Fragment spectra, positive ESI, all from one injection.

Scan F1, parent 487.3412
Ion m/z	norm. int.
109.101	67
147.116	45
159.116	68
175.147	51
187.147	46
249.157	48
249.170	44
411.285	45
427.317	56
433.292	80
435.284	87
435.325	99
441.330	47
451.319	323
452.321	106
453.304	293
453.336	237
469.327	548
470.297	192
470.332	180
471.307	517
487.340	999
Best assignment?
Ion formula C30H47O5+; adduct and structure open. A better scan would help confirm this. RT = 322 s.
Fragment ions: 487.340 C30H47O5+ precursor; 471.307 C29H43O5+; 469.327 C30H45O4+; 453.304 C29H41O4+; 451.319 C30H43O3+; 441.330 C29H45O3+; 435.284 C29H39O3+; 433.292 C26H41O5+; 427.317 C28H43O3+; 411.285 C27H39O3+; 249.170 C12H25O5+; 187.147 C14H19+; 175.147 C13H19+; 159.116 C12H15+; 147.116 C11H15+; 109.101 C8H13+
Ranked candidates for C30H46O5 [M+H]+: Cimigenol-3-one, CC1CC2OC3(OC2C(C)(C)O)C1C1(C)CCC24CC25CCC(=O)C(C)(C)C5CCC4C1(C)C3O (0.10); Acerinol, CC1CC2OC3(OC2C(C)(C)O)C1C1(C)CCC2=C(CCC4C5(CCC(O5)C4(C)C)C2)C1(C)C3O (0.04); CC1CC2OC3(OC2C(C)(C)O)C1C1(C)CCC24CC25CCC(O)C(C)(C)C5CC=C4C1(C)C3O (0.04); none of these (0.82)

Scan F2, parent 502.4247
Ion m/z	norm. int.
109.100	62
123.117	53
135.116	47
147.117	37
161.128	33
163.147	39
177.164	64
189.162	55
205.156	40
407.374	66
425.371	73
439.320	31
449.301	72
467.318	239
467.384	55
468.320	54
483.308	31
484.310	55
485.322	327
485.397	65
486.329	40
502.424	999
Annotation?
Best ion formula, uncertain: C32H56NO3+. Another ion of the same compound would help confirm this. RT = 332 s

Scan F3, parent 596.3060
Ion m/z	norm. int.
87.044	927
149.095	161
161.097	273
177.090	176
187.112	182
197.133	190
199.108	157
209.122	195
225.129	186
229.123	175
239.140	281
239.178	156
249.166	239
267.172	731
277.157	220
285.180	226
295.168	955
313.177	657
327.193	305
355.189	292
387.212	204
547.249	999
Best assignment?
Likely formula C30H42O11 ([M+NH4]+, ion C30H46NO11+). RT = 319 s.
Fragment ions: 547.249 C29H39O10+; 387.212 C23H31O5+; 355.189 C22H27O4+; 327.193 C21H27O3+; 313.177 C20H25O3+; 295.168 C20H23O2+; 277.157 C20H21O+; 267.172 C19H23O+; 249.166 C19H21+; 239.178 C18H23+; 239.140 C17H19O+; 229.123 C15H17O2+; 225.129 C16H17O+; 197.133 C15H17+; 187.112 C13H15O+; 177.090 C11H13O2+; 161.097 C11H13O+; 149.095 C10H13O+; 87.044 C4H7O2+

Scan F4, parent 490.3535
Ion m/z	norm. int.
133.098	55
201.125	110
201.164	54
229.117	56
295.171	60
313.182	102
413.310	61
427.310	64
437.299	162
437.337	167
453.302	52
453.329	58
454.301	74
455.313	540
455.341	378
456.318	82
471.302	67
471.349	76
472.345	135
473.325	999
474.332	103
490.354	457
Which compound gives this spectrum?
Best ion formula, uncertain: C29H48NO5+. RT = 315 s.
Fragment ions: 490.354 C29H48NO5+ precursor; 473.325 C29H45O5+; 472.345 C29H46NO4+; 455.313 C29H43O4+; 201.164 C15H21+

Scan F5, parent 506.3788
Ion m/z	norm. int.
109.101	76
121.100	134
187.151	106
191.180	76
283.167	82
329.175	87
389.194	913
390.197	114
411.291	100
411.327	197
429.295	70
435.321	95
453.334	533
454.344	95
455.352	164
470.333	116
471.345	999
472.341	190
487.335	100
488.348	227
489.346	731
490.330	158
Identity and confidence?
Best ion formula, uncertain: C30H52NO5+. A better scan would help confirm this. RT = 320 s.
Fragment ions: 472.341 C29H46NO4+; 471.345 C30H47O4+; 453.334 C30H45O3+; 435.321 C30H43O2+; 429.295 C27H41O4+; 411.327 C28H43O2+; 411.291 C27H39O3+; 109.101 C8H13+

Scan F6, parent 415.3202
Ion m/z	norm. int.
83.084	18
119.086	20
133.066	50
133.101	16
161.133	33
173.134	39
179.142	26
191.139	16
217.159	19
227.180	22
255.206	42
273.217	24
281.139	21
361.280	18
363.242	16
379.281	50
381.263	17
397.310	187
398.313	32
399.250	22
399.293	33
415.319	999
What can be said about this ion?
Best ion formula, uncertain: C27H43O3+. RT = 327 s.
Fragment ions: 415.319 C27H43O3+ precursor; 399.293 C26H39O3+; 397.310 C27H41O2+; 227.180 C17H23+; 217.159 C15H21O+; 179.142 C12H19O+; 173.134 C13H17+; 133.101 C10H13+; 133.066 C9H9O+; 119.086 C9H11+; 83.084 C6H11+

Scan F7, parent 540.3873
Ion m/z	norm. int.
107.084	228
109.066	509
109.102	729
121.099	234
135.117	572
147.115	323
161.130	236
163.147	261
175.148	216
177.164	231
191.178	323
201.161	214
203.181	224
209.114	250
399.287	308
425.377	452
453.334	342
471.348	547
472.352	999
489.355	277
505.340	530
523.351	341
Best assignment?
By mass alone: 109.102 C8H13+. Formula candidates: C28H55NNaO7+, score 0.11. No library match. RT = 311 s

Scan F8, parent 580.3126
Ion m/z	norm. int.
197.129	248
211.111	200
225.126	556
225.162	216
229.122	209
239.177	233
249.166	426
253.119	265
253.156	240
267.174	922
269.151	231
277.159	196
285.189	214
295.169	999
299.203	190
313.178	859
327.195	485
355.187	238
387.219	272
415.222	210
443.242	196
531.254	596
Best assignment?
Likely formula C30H42O10 ([M+NH4]+, ion C30H46NO10+). RT = 329 s.
Fragment ions: 531.254 C29H39O9+; 443.242 C26H35O6+; 415.222 C28H31O3+; 355.187 C22H27O4+; 327.195 C21H27O3+; 313.178 C20H25O3+; 299.203 C20H27O2+; 295.169 C20H23O2+; 277.159 C20H21O+; 269.151 C18H21O2+; 267.174 C19H23O+; 253.156 C18H21O+; 253.119 C17H17O2+; 249.166 C12H25O5+; 239.177 C18H23+; 229.122 C15H17O2+; 225.162 C17H21+; 225.126 C16H17O+; 211.111 C15H15O+
Ranked candidates for C30H42O10 [M+NH4]+: C=C(C(=O)OC1C(C)=CC23OC2(CC(C)C3OC(C)=O)C(=O)C(C)C(OC(C)=O)C2C(C1OC)C2(C)C)C(C)O (0.13); Esulatin J, (rel)-, C=C1C(OC(=O)C(C)C)CC(=O)C(C)(C)C=CC(C)C(=O)C2(OC(C)=O)CC(C)C(OC(C)=O)C2C1OC(C)=O (0.11); CC(=O)OC1C(C)C(=O)C23CC(C)C(OC(C)=O)C2(C=C(C)C(OC(=O)C(C)C)C(OC(C)=O)C2C1C2(C)C)O3 (0.07); COC1C(OC(=O)C2(C)OC2C)C(C)=CC23OC2(CC(C)C3OC(C)=O)C(=O)C(C)C(OC(C)=O)C2C1C2(C)C (0.04); none of these (0.65)

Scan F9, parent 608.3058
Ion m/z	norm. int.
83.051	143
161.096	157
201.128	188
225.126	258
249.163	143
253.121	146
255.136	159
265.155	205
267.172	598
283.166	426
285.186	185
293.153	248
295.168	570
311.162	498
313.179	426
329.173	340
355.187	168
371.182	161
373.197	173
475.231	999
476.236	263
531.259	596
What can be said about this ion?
Best ion formula, uncertain: C31H46NO11+. A better scan would help confirm this. RT = 312 s.
Fragment ions: 531.259 C29H39O9+; 475.231 C26H35O8+; 373.197 C22H29O5+; 371.182 C22H27O5+; 355.187 C22H27O4+; 329.173 C20H25O4+; 313.179 C20H25O3+; 311.162 C20H23O3+; 295.168 C20H23O2+; 293.153 C20H21O2+; 285.186 C19H25O2+; 283.166 C19H23O2+; 267.172 C19H23O+; 255.136 C17H19O2+; 253.121 C17H17O2+; 249.163 C19H21+; 225.126 C16H17O+; 201.128 C14H17O+; 161.096 C11H13O+

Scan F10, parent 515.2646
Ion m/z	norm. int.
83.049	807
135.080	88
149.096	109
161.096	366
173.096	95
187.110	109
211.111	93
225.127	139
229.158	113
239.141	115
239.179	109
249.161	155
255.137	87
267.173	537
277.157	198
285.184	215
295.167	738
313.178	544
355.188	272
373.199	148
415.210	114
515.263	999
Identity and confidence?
Best ion formula, uncertain: C29H39O8+. RT = 312 s.
Fragment ions: 515.263 C29H39O8+ precursor; 415.210 C24H31O6+; 373.199 C22H29O5+; 355.188 C22H27O4+; 313.178 C20H25O3+; 295.167 C20H23O2+; 285.184 C19H25O2+; 277.157 C20H21O+; 267.173 C19H23O+; 255.137 C17H19O2+; 249.161 C19H21+; 239.179 C18H23+; 239.141 C17H19O+; 229.158 C16H21O+; 225.127 C16H17O+; 211.111 C15H15O+; 187.110 C13H15O+; 173.096 C12H13O+; 161.096 C11H13O+; 149.096 C10H13O+; 135.080 C9H11O+; 83.049 C5H7O+

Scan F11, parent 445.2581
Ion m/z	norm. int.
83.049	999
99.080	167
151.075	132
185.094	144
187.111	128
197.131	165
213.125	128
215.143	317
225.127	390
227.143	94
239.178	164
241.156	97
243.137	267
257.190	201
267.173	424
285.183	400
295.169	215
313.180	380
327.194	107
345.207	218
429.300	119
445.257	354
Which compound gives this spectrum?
Best ion formula, uncertain: C26H37O6+. RT = 328 s.
Fragment ions: 445.257 C26H37O6+ precursor; 345.207 C21H29O4+; 327.194 C21H27O3+; 313.180 C20H25O3+; 295.169 C20H23O2+; 285.183 C19H25O2+; 267.173 C19H23O+; 257.190 C18H25O+; 243.137 C16H19O2+; 241.156 C17H21O+; 239.178 C18H23+; 227.143 C16H19O+; 225.127 C16H17O+; 215.143 C15H19O+; 213.125 C15H17O+; 197.131 C15H17+; 187.111 C13H15O+; 185.094 C13H13O+; 151.075 C9H11O2+; 99.080 C6H11O+; 83.049 C5H7O+

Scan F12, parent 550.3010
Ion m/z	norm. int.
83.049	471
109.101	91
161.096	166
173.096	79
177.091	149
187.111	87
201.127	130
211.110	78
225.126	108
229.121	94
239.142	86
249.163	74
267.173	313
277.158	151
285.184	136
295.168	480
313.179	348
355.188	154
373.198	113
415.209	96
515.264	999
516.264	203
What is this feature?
[M+NH4]+ of C29H40O9; a weak lead is CC=C(C)C(=O)OC1C(C)=CC23OC2(CC(C)C3OC(C)=O)C(=O)C(C)C(OC(C)=O)C2C(C1O)C2(C)C or something close to it. RT = 311 s.
Fragment ions: 515.264 C29H39O8+; 415.209 C24H31O6+; 373.198 C22H29O5+; 355.188 C22H27O4+; 313.179 C20H25O3+; 295.168 C20H23O2+; 285.184 C19H25O2+; 277.158 C20H21O+; 267.173 C19H23O+; 249.163 C19H21+; 239.142 C17H19O+; 229.121 C15H17O2+; 225.126 C16H17O+; 211.110 C15H15O+; 201.127 C14H17O+; 187.111 C13H15O+; 177.091 C11H13O2+; 173.096 C12H13O+; 161.096 C11H13O+; 109.101 C8H13+; 83.049 C5H7O+
Ranked candidates for C29H40O9 [M+NH4]+: CC=C(C)C(=O)OC1C(C)=CC23OC2(CC(C)C3OC(C)=O)C(=O)C(C)C(OC(C)=O)C2C(C1O)C2(C)C (0.09); CC=C(C)C(=O)OC1C(O)C(C)=CC23OC2(CC(C)C3OC(C)=O)C(=O)C(C)C(OC(C)=O)C2C1C2(C)C (0.06); none of these (0.85)

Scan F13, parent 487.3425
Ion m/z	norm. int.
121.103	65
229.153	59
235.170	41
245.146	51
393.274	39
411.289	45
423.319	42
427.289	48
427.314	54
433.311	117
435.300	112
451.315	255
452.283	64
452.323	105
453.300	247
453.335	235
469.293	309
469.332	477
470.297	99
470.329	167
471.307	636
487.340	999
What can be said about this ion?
Best ion formula, uncertain: C30H47O5+. RT = 316 s.
Fragment ions: 487.340 C30H47O5+ precursor; 471.307 C29H43O5+; 469.332 C30H45O4+; 453.300 C29H41O4+; 451.315 C30H43O3+; 433.311 C30H41O2+; 411.289 C27H39O3+; 393.274 C27H37O2+; 235.170 C15H23O2+

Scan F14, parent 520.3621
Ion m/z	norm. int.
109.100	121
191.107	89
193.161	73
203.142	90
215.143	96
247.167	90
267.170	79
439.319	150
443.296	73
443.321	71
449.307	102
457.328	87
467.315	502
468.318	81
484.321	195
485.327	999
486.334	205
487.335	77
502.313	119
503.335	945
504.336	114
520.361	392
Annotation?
Best ion formula, uncertain: C30H50NO6+. Another ion of the same compound would help confirm this. RT = 309 s.
Fragment ions: 520.361 C30H50NO6+ precursor; 503.335 C30H47O6+; 485.327 C30H45O5+; 467.315 C30H43O4+; 457.328 C29H45O4+; 449.307 C30H41O3+; 439.319 C29H43O3+; 247.167 C16H23O2+; 215.143 C15H19O+; 203.142 C14H19O+; 191.107 C12H15O2+; 109.100 C8H13+

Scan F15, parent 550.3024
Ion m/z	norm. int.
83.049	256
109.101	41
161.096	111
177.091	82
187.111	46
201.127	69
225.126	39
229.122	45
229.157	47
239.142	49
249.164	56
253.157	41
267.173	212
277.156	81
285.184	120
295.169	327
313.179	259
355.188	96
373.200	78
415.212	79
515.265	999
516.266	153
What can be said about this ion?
[M+NH4]+ of C29H40O9; a weak lead is CC=C(C)C(=O)OC1C(C)=CC23OC2(CC(C)C3OC(C)=O)C(=O)C(C)C(OC(C)=O)C2C(C1O)C2(C)C or something close to it. Likely class: Prenol lipids. RT = 313 s.
Fragment ions: 515.265 C29H39O8+; 415.212 C24H31O6+; 373.200 C22H29O5+; 355.188 C22H27O4+; 313.179 C20H25O3+; 295.169 C20H23O2+; 285.184 C19H25O2+; 277.156 C20H21O+; 267.173 C19H23O+; 253.157 C18H21O+; 249.164 C19H21+; 239.142 C17H19O+; 229.157 C16H21O+; 229.122 C15H17O2+; 201.127 C14H17O+; 187.111 C13H15O+; 177.091 C11H13O2+; 161.096 C11H13O+; 109.101 C8H13+; 83.049 C5H7O+
Ranked candidates for C29H40O9 [M+NH4]+: CC=C(C)C(=O)OC1C(C)=CC23OC2(CC(C)C3OC(C)=O)C(=O)C(C)C(OC(C)=O)C2C(C1O)C2(C)C (0.09); CC=C(C)C(=O)OC1C(O)C(C)=CC23OC2(CC(C)C3OC(C)=O)C(=O)C(C)C(OC(C)=O)C2C1C2(C)C (0.06); none of these (0.85)

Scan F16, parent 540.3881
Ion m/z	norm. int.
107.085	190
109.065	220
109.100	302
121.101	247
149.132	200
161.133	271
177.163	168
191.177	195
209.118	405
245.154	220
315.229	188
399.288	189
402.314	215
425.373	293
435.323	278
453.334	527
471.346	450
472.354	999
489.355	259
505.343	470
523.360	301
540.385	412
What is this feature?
Ion formula C30H54NO7+; adduct and structure open. A better scan would help confirm this. RT = 313 s.
Fragment ions: 540.385 C30H54NO7+ precursor; 523.360 C30H51O7+; 245.154 C16H21O2+; 209.118 C12H17O3+; 177.163 C13H21+; 109.100 C8H13+; 109.065 C7H9O+; 107.085 C8H11+

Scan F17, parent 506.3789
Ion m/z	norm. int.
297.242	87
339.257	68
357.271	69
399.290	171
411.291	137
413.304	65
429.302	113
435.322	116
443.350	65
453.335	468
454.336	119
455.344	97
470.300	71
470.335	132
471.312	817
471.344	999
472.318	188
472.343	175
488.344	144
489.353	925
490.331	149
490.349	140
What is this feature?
Best ion formula, uncertain: C30H52NO5+. A better scan would help confirm this. RT = 306 s.
Fragment ions: 490.349 C29H48NO5+; 489.353 C30H49O5+; 472.343 C29H46NO4+; 471.344 C30H47O4+; 453.335 C30H45O3+; 443.350 C29H47O3+; 435.322 C30H43O2+; 429.302 C27H41O4+; 413.304 C27H41O3+; 411.291 C27H39O3+; 297.242 C18H33O3+

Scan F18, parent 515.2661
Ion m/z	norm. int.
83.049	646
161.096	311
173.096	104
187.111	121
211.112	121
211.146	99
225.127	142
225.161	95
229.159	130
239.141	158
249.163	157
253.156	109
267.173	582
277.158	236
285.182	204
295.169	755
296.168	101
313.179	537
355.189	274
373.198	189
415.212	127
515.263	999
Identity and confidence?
Best ion formula, uncertain: C29H39O8+. RT = 315 s.
Fragment ions: 515.263 C29H39O8+ precursor; 415.212 C24H31O6+; 373.198 C22H29O5+; 355.189 C22H27O4+; 313.179 C20H25O3+; 295.169 C20H23O2+; 285.182 C19H25O2+; 277.158 C20H21O+; 267.173 C19H23O+; 253.156 C18H21O+; 249.163 C19H21+; 239.141 C17H19O+; 229.159 C16H21O+; 225.161 C17H21+; 225.127 C16H17O+; 211.146 C16H19+; 211.112 C15H15O+; 187.111 C13H15O+; 173.096 C12H13O+; 161.096 C11H13O+; 83.049 C5H7O+

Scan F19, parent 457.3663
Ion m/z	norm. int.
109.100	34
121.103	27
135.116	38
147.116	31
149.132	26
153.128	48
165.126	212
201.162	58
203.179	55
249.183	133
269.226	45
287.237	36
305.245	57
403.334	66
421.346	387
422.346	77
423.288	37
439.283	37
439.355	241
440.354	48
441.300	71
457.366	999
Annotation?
Likely formula C30H48O3 ([M+H]+, ion C30H49O3+). RT = 318 s.
Fragment ions: 457.366 C30H49O3+ precursor; 439.355 C30H47O2+; 421.346 C30H45O+; 403.334 C30H43+; 305.245 C20H33O2+; 287.237 C20H31O+; 269.226 C20H29+; 249.183 C16H25O2+; 201.162 C15H21+; 165.126 C11H17O+; 153.128 C10H17O+; 147.116 C11H15+; 109.100 C8H13+

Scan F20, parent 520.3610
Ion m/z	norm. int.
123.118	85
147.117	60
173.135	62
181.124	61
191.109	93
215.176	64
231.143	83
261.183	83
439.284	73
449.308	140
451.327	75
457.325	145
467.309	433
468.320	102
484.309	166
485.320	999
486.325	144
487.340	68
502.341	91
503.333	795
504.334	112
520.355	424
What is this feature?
Mass differences fit NH3 to 503.333, H2O + NH3 to 485.320. Formula candidates: C29H50N3O3S+, score 0.13. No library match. RT = 331 s

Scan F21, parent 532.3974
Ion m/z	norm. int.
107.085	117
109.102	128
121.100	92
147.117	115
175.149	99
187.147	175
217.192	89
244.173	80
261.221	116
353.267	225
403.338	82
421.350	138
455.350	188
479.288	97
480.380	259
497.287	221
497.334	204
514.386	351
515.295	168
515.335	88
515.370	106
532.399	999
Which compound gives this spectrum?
Best ion formula, uncertain: C32H54NO5+. RT = 322 s.
Fragment ions: 532.399 C32H54NO5+ precursor; 515.370 C32H51O5+; 514.386 C32H52NO4+; 455.350 C30H47O3+; 421.350 C30H45O+; 353.267 C21H37O4+; 261.221 C18H29O+; 187.147 C14H19+; 175.149 C13H19+; 147.117 C11H15+; 109.102 C8H13+; 107.085 C8H11+

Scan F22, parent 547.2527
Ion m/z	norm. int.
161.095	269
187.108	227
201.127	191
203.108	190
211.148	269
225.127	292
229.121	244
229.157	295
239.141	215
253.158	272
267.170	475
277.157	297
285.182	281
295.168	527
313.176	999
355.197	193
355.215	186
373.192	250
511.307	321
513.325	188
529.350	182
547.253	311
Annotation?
Best ion formula, uncertain: C29H39O10+. RT = 321 s.
Fragment ions: 547.253 C29H39O10+ precursor; 355.197 C15H31O9+; 313.176 C20H25O3+; 295.168 C20H23O2+; 285.182 C19H25O2+; 277.157 C20H21O+; 253.158 C18H21O+; 239.141 C17H19O+; 229.157 C16H21O+; 229.121 C15H17O2+; 225.127 C16H17O+; 211.148 C16H19+; 203.108 C13H15O2+; 201.127 C14H17O+; 161.095 C11H13O+

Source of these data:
Source given for the study: eudicotyledons
Mass spectrometer: Maxis II q-TOF
Preparation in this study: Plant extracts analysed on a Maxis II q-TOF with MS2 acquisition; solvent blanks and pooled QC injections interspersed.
Study: Various plant parts
MassIVE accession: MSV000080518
